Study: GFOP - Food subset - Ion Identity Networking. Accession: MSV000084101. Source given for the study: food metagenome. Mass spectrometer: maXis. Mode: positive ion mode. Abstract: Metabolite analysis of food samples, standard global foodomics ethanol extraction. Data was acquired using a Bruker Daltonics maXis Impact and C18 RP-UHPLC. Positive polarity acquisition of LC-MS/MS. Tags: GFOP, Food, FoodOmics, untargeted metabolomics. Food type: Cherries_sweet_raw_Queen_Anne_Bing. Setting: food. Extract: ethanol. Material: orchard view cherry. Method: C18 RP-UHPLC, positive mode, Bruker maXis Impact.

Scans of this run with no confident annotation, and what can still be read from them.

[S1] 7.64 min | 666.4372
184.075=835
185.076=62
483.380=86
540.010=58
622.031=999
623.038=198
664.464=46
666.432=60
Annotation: Tentative composition C33H65NO10P+. Much of the strong signal is not assigned to this ion.

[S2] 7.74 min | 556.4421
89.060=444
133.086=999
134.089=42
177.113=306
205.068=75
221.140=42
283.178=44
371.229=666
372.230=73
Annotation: [M+NH4]+ of C28H58O9; probably Octaethylene glycol monododecyl ether, CCCCCCCCCCCCOCCOCCOCCOCCOCCOCCOCCOCCO or a near isomer. Likely class: Organooxygen compounds. (p = 0.74).
Fragment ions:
- 89.060 C4H9O2+
- 133.086 C6H13O3+
- 177.113 C8H17O4+
- 371.229 C16H35O9+
Candidates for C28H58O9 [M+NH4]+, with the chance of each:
- Octaethylene glycol monododecyl ether, CCCCCCCCCCCCOCCOCCOCCOCCOCCOCCOCCOCCO, p=0.74
- none of these, p=0.26

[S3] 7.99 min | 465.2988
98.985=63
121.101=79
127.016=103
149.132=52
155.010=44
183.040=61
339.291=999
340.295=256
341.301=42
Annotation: Tentative composition C23H46O7P+. Another ion of the same compound would help confirm this.

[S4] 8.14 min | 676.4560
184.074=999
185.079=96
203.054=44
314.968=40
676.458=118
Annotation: Tentative composition C35H67NO9P+. Likely class: Glycerophospholipids. (p = 0.51).
Fragment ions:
- 184.074 C5H15NO4P+
- 203.054 C8H11O6+
- 676.458 precursor

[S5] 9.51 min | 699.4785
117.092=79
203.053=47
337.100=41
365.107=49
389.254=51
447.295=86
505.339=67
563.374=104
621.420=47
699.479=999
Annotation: Tentative composition C39H70O8P+. The selected precursor is its M+2 isotope peak.

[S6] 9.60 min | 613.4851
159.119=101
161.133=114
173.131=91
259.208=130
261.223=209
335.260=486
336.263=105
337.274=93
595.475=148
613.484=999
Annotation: The ion is C39H65O5+. Likely class: Glycerolipids. (p = 1.00).
Fragment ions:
- 161.133 C12H17+
- 337.274 C21H37O3+
- 595.475 C39H63O4+ loss of H2O
- 613.484 precursor

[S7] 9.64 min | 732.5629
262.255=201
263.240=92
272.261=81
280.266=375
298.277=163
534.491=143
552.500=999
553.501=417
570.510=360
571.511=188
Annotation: Probably HexCer 34:1;O4, C40H77NO10, as [M+H]+. This scan alone may not settle the call. (p = 0.80).
Fragment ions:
- 552.500 C34H66NO4+
- 570.510 C34H68NO5+

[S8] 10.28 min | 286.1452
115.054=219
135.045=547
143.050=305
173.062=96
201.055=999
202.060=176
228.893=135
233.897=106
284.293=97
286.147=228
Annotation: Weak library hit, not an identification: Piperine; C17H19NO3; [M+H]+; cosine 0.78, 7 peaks. Ranked ion formulas (unconfirmed): C17H20NO3+ (score 0.52, explains 43%). Top candidate: [M+H]+ of C17H19NO3. Under C17H20NO3+: fragments: 201.055 C12H9O3+, 143.050 C10H7O+, 135.045 C8H7O2+, 115.054 C9H7+.

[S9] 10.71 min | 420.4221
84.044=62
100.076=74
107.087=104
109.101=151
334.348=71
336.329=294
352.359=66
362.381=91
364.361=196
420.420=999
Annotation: Neutral losses: C5H8 to 352.359. Low-mass fragments fit 109.101 C8H13+, 84.044 C4H6NO+. Often a marker: 84.044 (glutamate or glutamine fragment); isomers are possible.

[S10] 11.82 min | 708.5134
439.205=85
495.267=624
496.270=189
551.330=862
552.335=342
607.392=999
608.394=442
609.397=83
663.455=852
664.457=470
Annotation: Ranked ion formulas (unconfirmed): C44H71NO4P+ (score 0.08, explains 66%). Neutral losses: C2H7N to 663.455.
